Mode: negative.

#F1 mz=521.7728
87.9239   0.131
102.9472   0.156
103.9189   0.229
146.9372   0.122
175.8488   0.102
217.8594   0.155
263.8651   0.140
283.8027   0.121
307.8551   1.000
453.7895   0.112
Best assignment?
Likely inorganic or metal-containing ion. (p = 0.80). Elutes at 49 s. Collision energy 40.

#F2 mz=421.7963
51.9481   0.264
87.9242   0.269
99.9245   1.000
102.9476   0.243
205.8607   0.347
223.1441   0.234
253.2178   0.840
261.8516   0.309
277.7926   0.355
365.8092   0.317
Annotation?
Likely inorganic or metal-containing ion. (p = 0.65). Elutes at 49 s. Collision energy 40.

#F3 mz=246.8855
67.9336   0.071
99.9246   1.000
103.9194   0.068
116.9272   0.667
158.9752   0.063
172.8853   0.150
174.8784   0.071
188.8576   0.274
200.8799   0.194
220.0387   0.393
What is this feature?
Likely inorganic or metal-containing ion. (p = 0.80) The spectrum may be mixed. Elutes at 52 s. Collision energy 40.

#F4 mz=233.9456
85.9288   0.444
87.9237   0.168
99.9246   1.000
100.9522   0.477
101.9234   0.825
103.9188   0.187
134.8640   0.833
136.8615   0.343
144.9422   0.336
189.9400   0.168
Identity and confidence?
Likely inorganic or metal-containing ion. (p = 0.80) The spectrum may be mixed. Elutes at 50 s. Collision energy 40.

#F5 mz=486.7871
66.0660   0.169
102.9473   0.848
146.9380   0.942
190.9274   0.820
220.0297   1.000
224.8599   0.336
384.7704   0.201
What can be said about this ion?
Likely inorganic or metal-containing ion. (p = 0.80). Elutes at 49 s. Collision energy 40.

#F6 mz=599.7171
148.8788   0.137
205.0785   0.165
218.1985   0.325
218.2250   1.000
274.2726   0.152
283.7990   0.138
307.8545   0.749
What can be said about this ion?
Likely inorganic or metal-containing ion. A better scan would help confirm this. (p = 0.78). Elutes at 50 s. Collision energy 40.

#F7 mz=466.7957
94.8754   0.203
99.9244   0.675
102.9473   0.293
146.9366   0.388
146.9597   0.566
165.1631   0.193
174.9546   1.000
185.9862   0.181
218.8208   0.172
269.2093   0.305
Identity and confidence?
Likely inorganic or metal-containing ion. (p = 0.80) The spectrum may be mixed. Elutes at 52 s. Collision energy 40.

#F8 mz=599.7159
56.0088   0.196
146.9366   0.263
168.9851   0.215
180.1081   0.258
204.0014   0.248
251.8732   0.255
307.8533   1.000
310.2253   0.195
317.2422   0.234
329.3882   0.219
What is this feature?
Likely inorganic or metal-containing ion. A better scan would help confirm this. (p = 0.78). Elutes at 51 s. Collision energy 40.

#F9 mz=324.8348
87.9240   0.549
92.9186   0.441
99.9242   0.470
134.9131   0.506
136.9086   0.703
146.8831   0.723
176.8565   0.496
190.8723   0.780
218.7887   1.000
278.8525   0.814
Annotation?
Likely inorganic or metal-containing ion. (p = 0.80) The spectrum may be mixed. Elutes at 53 s. Collision energy 40.

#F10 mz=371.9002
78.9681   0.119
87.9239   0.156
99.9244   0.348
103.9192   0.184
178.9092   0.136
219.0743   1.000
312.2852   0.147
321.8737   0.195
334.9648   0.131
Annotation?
Likely inorganic or metal-containing ion. (p = 0.65). Elutes at 50 s. Collision energy 40.

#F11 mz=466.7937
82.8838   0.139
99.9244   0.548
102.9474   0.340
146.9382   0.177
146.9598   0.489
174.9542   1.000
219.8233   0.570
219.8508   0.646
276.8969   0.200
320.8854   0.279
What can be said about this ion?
Likely inorganic or metal-containing ion. (p = 0.80) The spectrum may be mixed. Elutes at 52 s. Collision energy 40.

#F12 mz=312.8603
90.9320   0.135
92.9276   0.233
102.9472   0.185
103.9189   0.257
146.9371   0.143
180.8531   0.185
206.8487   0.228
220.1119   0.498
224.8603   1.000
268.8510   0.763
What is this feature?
Likely inorganic or metal-containing ion. (p = 0.80). Elutes at 52 s. Collision energy 40.

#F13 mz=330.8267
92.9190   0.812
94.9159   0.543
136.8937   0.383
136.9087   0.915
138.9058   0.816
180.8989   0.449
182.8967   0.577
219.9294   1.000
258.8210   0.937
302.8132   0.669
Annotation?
Likely inorganic or metal-containing ion. (p = 0.80). Elutes at 53 s. Collision energy 40.

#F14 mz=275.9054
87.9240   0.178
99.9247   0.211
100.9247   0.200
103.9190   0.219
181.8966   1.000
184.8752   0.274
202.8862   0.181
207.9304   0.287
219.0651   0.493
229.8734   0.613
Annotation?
Likely inorganic or metal-containing ion. (p = 0.80) The spectrum may be mixed. Elutes at 51 s. Collision energy 40.

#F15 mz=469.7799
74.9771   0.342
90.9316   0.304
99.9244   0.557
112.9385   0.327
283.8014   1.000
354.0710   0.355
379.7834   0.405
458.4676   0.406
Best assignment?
Likely inorganic or metal-containing ion. (p = 0.65). Elutes at 49 s. Collision energy 40.

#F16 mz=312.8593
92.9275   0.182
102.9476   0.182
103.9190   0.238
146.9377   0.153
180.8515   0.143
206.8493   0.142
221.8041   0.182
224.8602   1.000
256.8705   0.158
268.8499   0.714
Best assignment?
Likely inorganic or metal-containing ion. (p = 0.80). Elutes at 50 s. Collision energy 40.

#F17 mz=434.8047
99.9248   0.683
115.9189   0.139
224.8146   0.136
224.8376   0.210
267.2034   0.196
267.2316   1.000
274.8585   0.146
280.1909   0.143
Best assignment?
Likely inorganic or metal-containing ion. (p = 0.80) The spectrum may be mixed. Elutes at 52 s. Collision energy 40.

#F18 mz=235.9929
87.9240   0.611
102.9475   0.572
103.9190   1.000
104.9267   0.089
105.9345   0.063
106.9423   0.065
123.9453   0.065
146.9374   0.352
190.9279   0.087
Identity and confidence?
Likely inorganic or metal-containing ion. (p = 0.80) The spectrum may be mixed. Elutes at 52 s. Collision energy 40.

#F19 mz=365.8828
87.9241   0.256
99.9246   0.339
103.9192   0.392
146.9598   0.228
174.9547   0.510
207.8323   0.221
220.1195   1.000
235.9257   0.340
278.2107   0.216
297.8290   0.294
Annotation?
Likely inorganic or metal-containing ion. (p = 0.65) The spectrum may be mixed. Elutes at 49 s. Collision energy 40.

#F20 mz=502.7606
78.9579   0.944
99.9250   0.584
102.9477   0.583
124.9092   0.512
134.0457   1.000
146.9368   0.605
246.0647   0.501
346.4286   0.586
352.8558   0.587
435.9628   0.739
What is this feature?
Likely inorganic or metal-containing ion. (p = 0.65) The spectrum may be mixed. Elutes at 50 s. Collision energy 40.

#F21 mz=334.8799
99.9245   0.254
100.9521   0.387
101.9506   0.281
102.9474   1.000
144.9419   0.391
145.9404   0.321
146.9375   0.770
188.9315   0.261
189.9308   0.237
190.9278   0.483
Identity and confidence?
Likely inorganic or metal-containing ion. (p = 0.80) The spectrum may be mixed. Elutes at 51 s. Collision energy 40.

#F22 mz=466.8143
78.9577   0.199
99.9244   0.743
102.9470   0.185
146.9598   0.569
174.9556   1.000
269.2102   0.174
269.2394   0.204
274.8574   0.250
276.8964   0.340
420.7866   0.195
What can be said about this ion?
Likely inorganic or metal-containing ion. (p = 0.80) The spectrum may be mixed. Elutes at 52 s. Collision energy 40.

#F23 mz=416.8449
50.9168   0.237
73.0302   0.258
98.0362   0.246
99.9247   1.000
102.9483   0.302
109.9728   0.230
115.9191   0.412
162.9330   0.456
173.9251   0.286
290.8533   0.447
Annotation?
Likely inorganic or metal-containing ion. (p = 0.65). Elutes at 51 s. Collision energy 40.

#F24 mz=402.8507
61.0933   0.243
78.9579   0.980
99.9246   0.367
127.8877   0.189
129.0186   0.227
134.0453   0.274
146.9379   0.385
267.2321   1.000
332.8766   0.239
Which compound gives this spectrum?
Likely inorganic or metal-containing ion. A better scan would help confirm this. (p = 0.78) The spectrum may be mixed. Elutes at 51 s. Collision energy 40.

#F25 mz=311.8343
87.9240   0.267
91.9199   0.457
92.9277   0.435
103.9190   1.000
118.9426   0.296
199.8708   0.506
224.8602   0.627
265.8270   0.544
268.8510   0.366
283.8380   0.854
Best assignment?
Likely inorganic or metal-containing ion. (p = 0.80) The spectrum may be mixed. Elutes at 52 s. Collision energy 40.

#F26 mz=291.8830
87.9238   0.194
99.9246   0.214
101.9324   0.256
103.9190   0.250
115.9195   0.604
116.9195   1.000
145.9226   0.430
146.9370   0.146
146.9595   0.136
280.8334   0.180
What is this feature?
Likely inorganic or metal-containing ion. (p = 0.80) The spectrum may be mixed. Elutes at 51 s. Collision energy 40.

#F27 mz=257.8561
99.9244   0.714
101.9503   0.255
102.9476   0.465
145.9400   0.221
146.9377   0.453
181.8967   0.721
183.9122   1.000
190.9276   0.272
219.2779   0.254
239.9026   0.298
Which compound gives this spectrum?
Likely inorganic or metal-containing ion. (p = 0.80) The spectrum may be mixed. Elutes at 49 s. Collision energy 40.

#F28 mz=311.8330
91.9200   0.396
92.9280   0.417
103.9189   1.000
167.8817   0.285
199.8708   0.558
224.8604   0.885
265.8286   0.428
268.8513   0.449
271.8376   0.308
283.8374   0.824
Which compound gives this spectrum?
Likely inorganic or metal-containing ion. (p = 0.80) The spectrum may be mixed. Elutes at 49 s. Collision energy 40.

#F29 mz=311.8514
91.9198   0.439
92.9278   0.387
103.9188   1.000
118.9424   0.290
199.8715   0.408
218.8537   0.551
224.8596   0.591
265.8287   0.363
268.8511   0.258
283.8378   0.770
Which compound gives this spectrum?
Likely inorganic or metal-containing ion. (p = 0.80). Elutes at 51 s. Collision energy 40.

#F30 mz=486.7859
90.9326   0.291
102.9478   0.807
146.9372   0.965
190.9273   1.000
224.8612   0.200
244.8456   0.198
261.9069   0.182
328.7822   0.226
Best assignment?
Likely inorganic or metal-containing ion. (p = 0.80). Elutes at 51 s. Collision energy 40.

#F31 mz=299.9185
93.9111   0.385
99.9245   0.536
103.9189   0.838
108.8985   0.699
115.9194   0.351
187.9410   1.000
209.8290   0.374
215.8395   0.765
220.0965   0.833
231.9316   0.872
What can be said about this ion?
Likely inorganic or metal-containing ion. (p = 0.65) The spectrum may be mixed. Elutes at 50 s. Collision energy 40.

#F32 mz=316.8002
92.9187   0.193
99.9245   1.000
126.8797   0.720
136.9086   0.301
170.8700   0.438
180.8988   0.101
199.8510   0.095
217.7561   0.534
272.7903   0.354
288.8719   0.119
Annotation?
Likely inorganic or metal-containing ion. (p = 0.80). Elutes at 50 s. Collision energy 40.

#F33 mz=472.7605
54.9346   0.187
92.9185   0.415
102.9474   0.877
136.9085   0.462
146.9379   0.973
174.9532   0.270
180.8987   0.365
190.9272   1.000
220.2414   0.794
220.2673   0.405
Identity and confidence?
Likely inorganic or metal-containing ion. (p = 0.80) The spectrum may be mixed. Elutes at 52 s. Collision energy 40.

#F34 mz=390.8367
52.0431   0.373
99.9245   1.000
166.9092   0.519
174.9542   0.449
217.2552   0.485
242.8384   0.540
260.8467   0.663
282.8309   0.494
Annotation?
Likely inorganic or metal-containing ion. (p = 0.65). Elutes at 50 s. Collision energy 40.

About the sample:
Sample origin: Edwardsiella tarda
Mass spectrometer: Agilent 6470A
Preparation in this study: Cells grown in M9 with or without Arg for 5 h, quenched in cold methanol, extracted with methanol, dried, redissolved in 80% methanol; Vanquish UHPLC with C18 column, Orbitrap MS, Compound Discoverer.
Strain: ATCC 15947
Medium: M9 minimal medium
Material: Bacterial cells
Treatment: control (no arginine)
Time: 5 h
Project: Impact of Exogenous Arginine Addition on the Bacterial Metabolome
